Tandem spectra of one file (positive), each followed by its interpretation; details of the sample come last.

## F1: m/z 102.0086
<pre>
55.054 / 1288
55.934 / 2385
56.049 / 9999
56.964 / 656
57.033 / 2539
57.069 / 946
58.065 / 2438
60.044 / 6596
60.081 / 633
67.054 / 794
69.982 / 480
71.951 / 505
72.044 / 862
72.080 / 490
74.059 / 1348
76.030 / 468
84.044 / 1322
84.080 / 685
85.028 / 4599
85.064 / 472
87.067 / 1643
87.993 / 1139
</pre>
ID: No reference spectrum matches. No formula scored well. tR 0.8 min.

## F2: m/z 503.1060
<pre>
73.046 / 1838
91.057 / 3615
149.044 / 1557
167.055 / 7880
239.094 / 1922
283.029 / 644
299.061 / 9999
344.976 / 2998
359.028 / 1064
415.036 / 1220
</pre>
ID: Likely siloxane background ion. Confidence 0.95. tR 0.9 min.

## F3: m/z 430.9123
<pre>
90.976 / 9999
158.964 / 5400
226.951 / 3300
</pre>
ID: Reads as salt cluster ion (C6H6O12Na7+). Confidence 0.84. tR 0.9 min.

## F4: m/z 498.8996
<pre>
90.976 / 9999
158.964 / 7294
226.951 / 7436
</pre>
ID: Reads as salt cluster ion (C7H3O10F6Na6+). Confidence 0.96. tR 0.9 min.

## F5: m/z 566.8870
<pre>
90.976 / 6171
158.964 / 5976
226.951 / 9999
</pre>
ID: Likely inorganic or metal-containing ion. Confidence 0.80. tR 0.9 min.

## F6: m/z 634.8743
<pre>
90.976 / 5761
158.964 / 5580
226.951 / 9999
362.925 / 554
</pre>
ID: Likely inorganic or metal-containing ion. Confidence 0.80. tR 0.9 min.

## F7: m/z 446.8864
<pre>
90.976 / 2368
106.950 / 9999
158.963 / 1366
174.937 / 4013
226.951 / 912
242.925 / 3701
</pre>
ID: Likely inorganic or metal-containing ion. Confidence 0.80. tR 0.9 min.

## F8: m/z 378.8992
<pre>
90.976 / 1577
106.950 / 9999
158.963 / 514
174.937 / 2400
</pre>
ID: Likely inorganic or metal-containing ion. Confidence 0.80. tR 0.9 min.

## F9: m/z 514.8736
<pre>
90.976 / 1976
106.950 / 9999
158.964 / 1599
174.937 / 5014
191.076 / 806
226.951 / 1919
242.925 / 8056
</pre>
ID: Likely inorganic or metal-containing ion. Confidence 0.80. tR 0.9 min.

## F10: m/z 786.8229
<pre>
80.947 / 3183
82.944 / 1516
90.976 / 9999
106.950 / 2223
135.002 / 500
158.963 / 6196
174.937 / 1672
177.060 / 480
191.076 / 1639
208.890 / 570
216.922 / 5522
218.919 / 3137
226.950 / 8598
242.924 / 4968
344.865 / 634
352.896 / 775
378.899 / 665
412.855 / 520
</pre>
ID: Reads as salt cluster ion (C11H7O18F6Na9K+). This scan alone may not settle the call. Confidence 0.89. tR 0.9 min.

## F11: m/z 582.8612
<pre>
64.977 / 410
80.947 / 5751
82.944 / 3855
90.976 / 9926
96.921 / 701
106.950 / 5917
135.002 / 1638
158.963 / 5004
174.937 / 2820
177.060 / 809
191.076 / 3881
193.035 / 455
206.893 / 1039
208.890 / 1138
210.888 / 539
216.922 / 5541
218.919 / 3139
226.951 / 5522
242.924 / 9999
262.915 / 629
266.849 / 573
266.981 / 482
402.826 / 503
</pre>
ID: Likely inorganic or metal-containing ion. This scan alone may not settle the call. Confidence 0.78. tR 0.9 min.

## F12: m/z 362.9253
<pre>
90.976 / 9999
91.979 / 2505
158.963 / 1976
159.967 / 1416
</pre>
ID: Likely inorganic or metal-containing ion. Confidence 0.80. tR 0.9 min.

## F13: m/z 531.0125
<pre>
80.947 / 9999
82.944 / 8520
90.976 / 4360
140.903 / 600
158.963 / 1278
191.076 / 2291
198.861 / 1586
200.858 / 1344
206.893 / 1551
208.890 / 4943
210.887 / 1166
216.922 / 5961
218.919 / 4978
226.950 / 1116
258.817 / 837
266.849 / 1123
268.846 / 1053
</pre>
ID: Likely inorganic or metal-containing ion. Confidence 0.80. tR 0.9 min.

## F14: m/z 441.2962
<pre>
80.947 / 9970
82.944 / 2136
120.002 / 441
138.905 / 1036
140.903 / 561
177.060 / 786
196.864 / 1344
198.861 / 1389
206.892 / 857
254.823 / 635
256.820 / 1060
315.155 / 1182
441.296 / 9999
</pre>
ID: Ion formula C26H42NaO4+; adduct and structure open. This scan alone may not settle the call. Some main peaks are unassigned, so the spectrum may be mixed. tR 0.9 min.

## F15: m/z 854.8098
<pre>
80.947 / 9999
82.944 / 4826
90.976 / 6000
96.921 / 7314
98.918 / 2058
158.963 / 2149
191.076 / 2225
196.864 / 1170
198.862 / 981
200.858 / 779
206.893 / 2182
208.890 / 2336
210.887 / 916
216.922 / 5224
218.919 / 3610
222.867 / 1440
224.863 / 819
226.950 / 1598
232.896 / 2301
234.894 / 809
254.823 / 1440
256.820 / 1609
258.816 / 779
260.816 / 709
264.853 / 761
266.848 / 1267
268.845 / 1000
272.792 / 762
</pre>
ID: Reads as salt cluster ion (C12H12O24Na12K+). This scan alone may not settle the call. Confidence 0.91. tR 0.9 min.

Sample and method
Organism: Homo sapiens
MS platform: Orbitrap Fusion Lumos
Study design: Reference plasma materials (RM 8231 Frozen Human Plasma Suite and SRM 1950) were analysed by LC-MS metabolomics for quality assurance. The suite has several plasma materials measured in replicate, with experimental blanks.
Method: C18 HSS T3, positive mode
Extract: cold ethanol protein precipitation
Material: plasma (NIST SRM 1950)
Study: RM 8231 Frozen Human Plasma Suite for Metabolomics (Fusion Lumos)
